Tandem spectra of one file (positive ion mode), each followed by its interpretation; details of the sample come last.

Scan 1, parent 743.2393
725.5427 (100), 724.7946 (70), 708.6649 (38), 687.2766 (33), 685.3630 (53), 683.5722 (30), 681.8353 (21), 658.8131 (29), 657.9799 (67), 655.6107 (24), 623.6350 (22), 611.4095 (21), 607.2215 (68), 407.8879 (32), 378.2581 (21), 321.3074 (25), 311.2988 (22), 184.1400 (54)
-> Ion formula probably C33H43O19+. This scan alone may not settle the call. Some main peaks are unassigned, so the spectrum may be mixed. RT 11.9 min.

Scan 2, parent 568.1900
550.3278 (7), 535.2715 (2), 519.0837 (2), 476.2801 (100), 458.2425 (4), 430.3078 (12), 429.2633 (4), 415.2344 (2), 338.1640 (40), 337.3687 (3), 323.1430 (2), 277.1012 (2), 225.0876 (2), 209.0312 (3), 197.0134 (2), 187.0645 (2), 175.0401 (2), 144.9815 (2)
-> Likely siloxane background ion. This scan alone may not settle the call. RT 11.2 min.

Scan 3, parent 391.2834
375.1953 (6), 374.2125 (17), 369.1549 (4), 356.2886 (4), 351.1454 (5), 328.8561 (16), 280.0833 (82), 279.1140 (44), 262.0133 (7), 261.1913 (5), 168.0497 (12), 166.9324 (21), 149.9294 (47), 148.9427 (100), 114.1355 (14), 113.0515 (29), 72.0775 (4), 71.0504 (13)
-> Ion formula probably C24H39O4+. This scan alone may not settle the call. Some main peaks are unassigned, so the spectrum may be mixed. RT 12.5 min.

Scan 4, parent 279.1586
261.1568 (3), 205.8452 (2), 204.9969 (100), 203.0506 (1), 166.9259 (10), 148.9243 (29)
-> Ion formula probably C16H23O4+. Some main peaks are unassigned, so the spectrum may be mixed. RT 11.4 min.

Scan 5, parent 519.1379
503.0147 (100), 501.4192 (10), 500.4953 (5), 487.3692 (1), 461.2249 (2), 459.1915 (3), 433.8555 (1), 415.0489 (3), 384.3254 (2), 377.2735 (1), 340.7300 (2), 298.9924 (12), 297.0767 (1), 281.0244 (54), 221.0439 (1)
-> Likely siloxane background ion. This scan alone may not settle the call. RT 11.1 min.

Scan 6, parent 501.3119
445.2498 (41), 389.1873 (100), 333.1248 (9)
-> C30H46O4P+; most likely C30H45O4P as [M+H]+. No structure assigned. RT 11.3 min.
Candidates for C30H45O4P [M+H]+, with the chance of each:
CC1c2cc(C(C)(C)C)cc(C(C)(C)C)c2OP(=O)(O)Oc2c1cc(C(C)(C)C)cc2C(C)(C)C, p=0.22
Cc1c(C(C)(C)C)cc(C(C)(C)C)c2c1-c1c(C)c(C(C)(C)C)cc(C(C)(C)C)c1OP(=O)(O)O2, p=0.06
CC(C)(C)c1cc2c(c(C(C)(C)C)c1)OP(=O)(O)Oc1c(cc(C(C)(C)C)cc1C(C)(C)C)CC2, p=0.04
not listed, p=0.68
Peak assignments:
333.1248 C18H22O4P+
389.1873 C22H30O4P+
445.2498 C26H38O4P+ (C4H8 lost)

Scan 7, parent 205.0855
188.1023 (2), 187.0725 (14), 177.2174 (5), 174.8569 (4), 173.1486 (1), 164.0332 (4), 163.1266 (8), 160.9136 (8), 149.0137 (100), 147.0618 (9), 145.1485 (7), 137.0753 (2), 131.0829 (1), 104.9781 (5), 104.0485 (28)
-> Composition C12H13O3+; not identified further. This scan alone may not settle the call. Some main peaks are unassigned, so the spectrum may be mixed. RT 11.5 min.

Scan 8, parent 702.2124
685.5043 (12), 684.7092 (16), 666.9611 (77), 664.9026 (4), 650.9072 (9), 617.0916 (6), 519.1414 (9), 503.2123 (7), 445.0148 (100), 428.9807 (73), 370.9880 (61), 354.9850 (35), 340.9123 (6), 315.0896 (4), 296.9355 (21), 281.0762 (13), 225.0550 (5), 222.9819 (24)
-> Likely siloxane background ion. This scan alone may not settle the call. RT 11.8 min.

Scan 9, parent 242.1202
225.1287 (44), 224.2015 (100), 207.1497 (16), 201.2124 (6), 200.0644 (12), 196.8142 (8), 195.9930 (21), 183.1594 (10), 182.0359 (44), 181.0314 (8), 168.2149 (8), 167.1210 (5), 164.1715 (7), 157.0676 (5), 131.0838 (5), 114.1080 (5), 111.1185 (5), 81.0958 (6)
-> Ion formula probably C12H20NO2S+. This scan alone may not settle the call. Some main peaks are unassigned, so the spectrum may be mixed. RT 10.7 min.

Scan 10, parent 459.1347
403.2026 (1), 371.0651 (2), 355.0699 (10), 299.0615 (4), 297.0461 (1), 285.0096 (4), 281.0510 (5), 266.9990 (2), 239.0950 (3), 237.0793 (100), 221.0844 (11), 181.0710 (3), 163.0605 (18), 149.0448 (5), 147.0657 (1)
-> Low-mass fragments fit 163.0605 C6H11O5+. Often a marker: 163.0605 (hexose oxonium); isomers are possible. Tentative formulas, best first: C17H31O10S2+, score 0.12. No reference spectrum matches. RT 12.1 min.

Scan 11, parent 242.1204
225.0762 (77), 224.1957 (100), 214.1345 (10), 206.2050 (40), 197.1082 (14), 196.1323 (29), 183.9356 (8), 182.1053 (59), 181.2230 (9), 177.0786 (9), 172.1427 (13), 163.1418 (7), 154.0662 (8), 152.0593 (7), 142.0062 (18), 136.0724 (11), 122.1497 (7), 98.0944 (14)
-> Ion formula probably C12H20NO2S+. This scan alone may not settle the call. Some main peaks are unassigned, so the spectrum may be mixed. RT 11.5 min.

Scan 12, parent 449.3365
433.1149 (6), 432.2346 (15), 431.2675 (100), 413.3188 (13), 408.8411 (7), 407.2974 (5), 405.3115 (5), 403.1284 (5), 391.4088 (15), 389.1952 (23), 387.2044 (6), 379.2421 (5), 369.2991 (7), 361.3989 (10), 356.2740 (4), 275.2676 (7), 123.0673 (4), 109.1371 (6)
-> Ion formula probably C26H45N2O4+. This scan alone may not settle the call. Some main peaks are unassigned, so the spectrum may be mixed. RT 12.3 min.

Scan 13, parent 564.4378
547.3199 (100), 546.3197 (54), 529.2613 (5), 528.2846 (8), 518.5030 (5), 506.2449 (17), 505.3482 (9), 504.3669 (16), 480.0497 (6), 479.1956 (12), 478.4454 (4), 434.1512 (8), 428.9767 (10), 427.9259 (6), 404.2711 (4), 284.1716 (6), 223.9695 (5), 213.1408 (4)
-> Composition C30H63NO6P+; not identified further. This scan alone may not settle the call. Some main peaks are unassigned, so the spectrum may be mixed. RT 12.3 min.

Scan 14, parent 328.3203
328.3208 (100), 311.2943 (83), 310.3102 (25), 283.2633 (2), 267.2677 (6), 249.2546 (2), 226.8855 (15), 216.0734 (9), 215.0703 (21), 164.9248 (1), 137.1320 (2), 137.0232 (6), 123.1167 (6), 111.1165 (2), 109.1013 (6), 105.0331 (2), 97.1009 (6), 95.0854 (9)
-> [M+H]+ of C20H41NO2; probably NAE 18:0, CCCCCCCCCCCCCCCCCC(=O)NCCO or a near isomer. Class: Organonitrogen compounds. RT 10.9 min.
Candidates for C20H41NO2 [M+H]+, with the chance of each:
NAE 18:0, CCCCCCCCCCCCCCCCCC(=O)NCCO, p=0.71
not listed, p=0.29
Peak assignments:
95.0854 C7H11+
97.1009 C7H13+
109.1013 C8H13+
123.1167 C9H15+
267.2677 C18H35O+ (C2H7NO lost)
310.3102 C20H40NO+ (H2O lost)
311.2943 C20H39O2+ (NH3 lost)
328.3208 C20H42NO2+ precursor

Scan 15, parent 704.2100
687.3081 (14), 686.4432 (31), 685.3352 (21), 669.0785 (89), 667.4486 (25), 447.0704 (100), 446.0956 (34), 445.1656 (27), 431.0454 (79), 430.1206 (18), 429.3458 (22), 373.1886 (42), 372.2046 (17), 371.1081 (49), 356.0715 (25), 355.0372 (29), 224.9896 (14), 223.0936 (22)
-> Likely siloxane background ion. This scan alone may not settle the call. RT 11.8 min.

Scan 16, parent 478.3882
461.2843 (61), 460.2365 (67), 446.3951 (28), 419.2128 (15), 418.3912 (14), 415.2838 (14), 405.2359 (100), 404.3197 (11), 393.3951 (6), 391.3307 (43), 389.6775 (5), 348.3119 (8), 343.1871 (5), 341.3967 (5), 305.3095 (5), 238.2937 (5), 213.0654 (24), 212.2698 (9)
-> Ion formula probably C29H52NO4+. This scan alone may not settle the call. Some main peaks are unassigned, so the spectrum may be mixed. RT 11.7 min.

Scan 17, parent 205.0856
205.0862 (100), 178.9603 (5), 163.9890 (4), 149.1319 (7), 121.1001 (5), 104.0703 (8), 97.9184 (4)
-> Ion formula probably C12H13O3+. This scan alone may not settle the call. RT 12.1 min.

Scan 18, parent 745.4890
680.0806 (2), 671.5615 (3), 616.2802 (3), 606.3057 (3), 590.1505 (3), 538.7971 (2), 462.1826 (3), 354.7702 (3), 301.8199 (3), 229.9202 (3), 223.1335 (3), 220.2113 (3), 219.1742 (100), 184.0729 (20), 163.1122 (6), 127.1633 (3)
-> Ion formula probably C44H65N4O6+. Another ion of the same compound would help confirm this. RT 10.9 min.
Peak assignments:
163.1122 C11H15O+
184.0729 C9H12O4+•
219.1742 C15H23O+

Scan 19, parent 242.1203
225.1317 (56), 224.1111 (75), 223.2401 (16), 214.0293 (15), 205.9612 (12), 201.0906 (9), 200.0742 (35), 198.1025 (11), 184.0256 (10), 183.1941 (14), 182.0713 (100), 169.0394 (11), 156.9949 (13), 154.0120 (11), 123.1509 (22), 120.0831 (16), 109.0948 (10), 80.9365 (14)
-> Ion formula probably C12H20NO2S+. This scan alone may not settle the call. Some main peaks are unassigned, so the spectrum may be mixed. RT 12.7 min.

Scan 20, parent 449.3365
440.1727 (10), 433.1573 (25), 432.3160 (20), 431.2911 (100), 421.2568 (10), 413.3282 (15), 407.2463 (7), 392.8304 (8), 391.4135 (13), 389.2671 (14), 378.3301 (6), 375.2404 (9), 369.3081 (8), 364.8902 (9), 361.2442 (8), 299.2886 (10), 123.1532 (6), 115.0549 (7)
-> Ion formula probably C26H45N2O4+. Some main peaks are unassigned, so the spectrum may be mixed. RT 11.8 min.

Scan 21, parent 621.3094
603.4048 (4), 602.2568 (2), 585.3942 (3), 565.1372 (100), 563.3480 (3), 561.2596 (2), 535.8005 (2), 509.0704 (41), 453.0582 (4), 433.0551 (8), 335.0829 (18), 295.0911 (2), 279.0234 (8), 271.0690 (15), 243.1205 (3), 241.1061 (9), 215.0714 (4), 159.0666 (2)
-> Composition C33H51O7P2+; not identified further. This scan alone may not settle the call. Some main peaks are unassigned, so the spectrum may be mixed. RT 12.2 min.

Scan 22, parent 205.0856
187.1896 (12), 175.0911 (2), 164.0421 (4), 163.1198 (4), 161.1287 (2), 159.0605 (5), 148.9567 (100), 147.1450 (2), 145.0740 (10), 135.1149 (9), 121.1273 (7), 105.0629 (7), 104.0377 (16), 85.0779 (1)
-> Ion formula probably C12H13O3+. This scan alone may not settle the call. Some main peaks are unassigned, so the spectrum may be mixed. RT 11.0 min.

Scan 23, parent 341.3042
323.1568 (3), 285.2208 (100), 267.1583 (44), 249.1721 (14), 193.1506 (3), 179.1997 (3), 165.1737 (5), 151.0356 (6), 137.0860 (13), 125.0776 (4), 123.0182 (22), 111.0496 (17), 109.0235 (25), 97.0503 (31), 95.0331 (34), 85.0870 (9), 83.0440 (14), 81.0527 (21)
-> Ion formula probably C21H41O3+. This scan alone may not settle the call. Some main peaks are unassigned, so the spectrum may be mixed. RT 11.7 min.

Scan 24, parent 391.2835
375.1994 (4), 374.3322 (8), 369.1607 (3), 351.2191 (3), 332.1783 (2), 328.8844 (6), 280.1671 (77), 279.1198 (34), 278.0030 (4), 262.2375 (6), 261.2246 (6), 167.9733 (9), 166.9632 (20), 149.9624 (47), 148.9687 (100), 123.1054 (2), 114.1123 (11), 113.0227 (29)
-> C24H39O4+; most likely C24H38O4 as [M+H]+. No structure assigned. Some main peaks are unassigned, so the spectrum may be mixed. RT 12.2 min.

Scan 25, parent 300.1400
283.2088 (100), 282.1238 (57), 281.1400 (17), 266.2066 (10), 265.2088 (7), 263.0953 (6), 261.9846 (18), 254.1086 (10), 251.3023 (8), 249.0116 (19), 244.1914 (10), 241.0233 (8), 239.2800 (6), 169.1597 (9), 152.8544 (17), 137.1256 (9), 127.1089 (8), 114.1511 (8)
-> Ion formula probably C10H18N7O4+. This scan alone may not settle the call. Some main peaks are unassigned, so the spectrum may be mixed. RT 11.9 min.

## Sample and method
Organism: Homo sapiens
Instrument: LTQ Velos ETD
Method: LC-MS/MS lipidomics, positive mode
Clinical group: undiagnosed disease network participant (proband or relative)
Material: blood plasma
Data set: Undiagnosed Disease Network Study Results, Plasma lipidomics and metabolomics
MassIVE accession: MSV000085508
